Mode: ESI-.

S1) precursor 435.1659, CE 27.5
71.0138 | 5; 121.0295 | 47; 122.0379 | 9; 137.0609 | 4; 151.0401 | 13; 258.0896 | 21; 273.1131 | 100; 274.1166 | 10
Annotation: The ion is C22H27O9-.

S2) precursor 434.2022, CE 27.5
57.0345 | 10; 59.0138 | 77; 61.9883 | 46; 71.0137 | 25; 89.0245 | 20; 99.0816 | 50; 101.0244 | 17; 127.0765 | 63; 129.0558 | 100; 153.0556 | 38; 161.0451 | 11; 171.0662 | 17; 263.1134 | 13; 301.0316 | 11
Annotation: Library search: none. No confident formula. Small ions: 129.0558 C6H9O3-, 127.0765 C7H11O2-, 101.0244 C4H5O3-, 99.0816 C6H11O-, 89.0245 C3H5O3-, 71.0137 C3H3O2-, 59.0138 C2H3O2-, 57.0345 C3H5O-. Often a marker: 89.0245 (lactate); isomers are possible.

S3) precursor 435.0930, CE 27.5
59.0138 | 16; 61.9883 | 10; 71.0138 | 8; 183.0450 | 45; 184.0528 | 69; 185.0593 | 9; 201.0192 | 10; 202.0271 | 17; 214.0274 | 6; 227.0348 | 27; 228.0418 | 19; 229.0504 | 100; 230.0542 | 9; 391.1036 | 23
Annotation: The ion is C20H19O11-. Estimated probability 0.98.
Peak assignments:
59.0138: C2H3O2-
71.0138: C3H3O2-
183.0450: C12H7O2-
184.0528: C12H8O2-•
202.0271: C11H6O4-•
227.0348: C13H7O4-
391.1036: C19H19O9- (CO2 lost)

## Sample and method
Organism listed for the study: Bletilla striata
MS platform: Q Exactive
Title: Reference metabolome of Bletilla striata, several tissues, redundant spectra removed
